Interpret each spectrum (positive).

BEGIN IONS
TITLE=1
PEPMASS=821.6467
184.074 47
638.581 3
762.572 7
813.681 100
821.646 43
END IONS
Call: Best ion formula, uncertain: C46H91N2NaO6P+. Much of the strong signal is not assigned to this ion. RT = 474 s

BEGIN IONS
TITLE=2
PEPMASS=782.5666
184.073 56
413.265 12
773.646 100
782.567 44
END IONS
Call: Best ion formula, uncertain: C44H81NO8P+. RT = 473 s

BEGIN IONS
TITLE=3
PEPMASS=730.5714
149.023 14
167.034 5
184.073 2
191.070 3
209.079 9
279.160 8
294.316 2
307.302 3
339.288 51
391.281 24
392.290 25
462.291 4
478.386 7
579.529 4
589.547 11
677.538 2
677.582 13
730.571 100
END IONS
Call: Probably PE O-36:2, C41H80NO7P, as [M+H]+. Confidence 0.83. RT = 471 s.
Fragment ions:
730.571 C41H81NO7P+ (precursor)
478.386 C29H52NO4+
392.290 C20H43NO4P+
391.281 C24H39O4+
339.288 C21H39O3+
307.302 C21H39O+
294.316 C20H40N+
279.160 C16H23O4+
209.079 C11H13O4+
191.070 C11H11O3+
184.073 C5H15NO4P+
167.034 C8H7O4+
149.023 C8H5O3+

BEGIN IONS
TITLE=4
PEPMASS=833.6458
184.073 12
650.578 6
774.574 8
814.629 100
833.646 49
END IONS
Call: Best ion formula, uncertain: C47H91N2NaO6P+. A better scan would help confirm this. Confidence 0.64. RT = 466 s.
Fragment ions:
833.646 C47H91N2NaO6P+ (precursor)
774.574 C44H82NNaO6P+ (loss of C3H9N)

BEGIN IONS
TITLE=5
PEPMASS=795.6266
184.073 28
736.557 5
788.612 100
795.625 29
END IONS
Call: Best ion formula, uncertain: C44H89N2NaO6P+. A better scan would help confirm this. Much of the strong signal is not assigned to this ion. RT = 466 s

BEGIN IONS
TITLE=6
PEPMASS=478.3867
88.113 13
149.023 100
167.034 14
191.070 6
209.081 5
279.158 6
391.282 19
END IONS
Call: Best ion formula, uncertain: C29H52NO4+. A better scan would help confirm this. Confidence 0.79. RT = 471 s.
Fragment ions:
391.282 C24H39O4+ (loss of C5H13N)
279.158 C16H23O4+
209.081 C11H13O4+
191.070 C11H11O3+
167.034 C8H7O4+
149.023 C8H5O3+
88.113 C5H14N+

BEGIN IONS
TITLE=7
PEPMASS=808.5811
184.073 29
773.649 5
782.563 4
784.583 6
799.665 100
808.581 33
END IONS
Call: Best ion formula, uncertain: C44H84NNaO8P+. Much of the strong signal is not assigned to this ion. RT = 474 s

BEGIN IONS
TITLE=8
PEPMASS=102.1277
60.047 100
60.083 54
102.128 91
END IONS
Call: Best ion formula, uncertain: C6H16N+. Much of the strong signal is not assigned to this ion. RT = 475 s

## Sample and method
Source: Homo sapiens
Study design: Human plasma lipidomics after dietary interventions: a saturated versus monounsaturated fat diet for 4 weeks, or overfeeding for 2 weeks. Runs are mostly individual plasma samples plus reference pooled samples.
Material: plasma
Study: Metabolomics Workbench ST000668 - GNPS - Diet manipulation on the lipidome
Keywords: Metabolomics Workbench, ST000668, MS analysis
Repository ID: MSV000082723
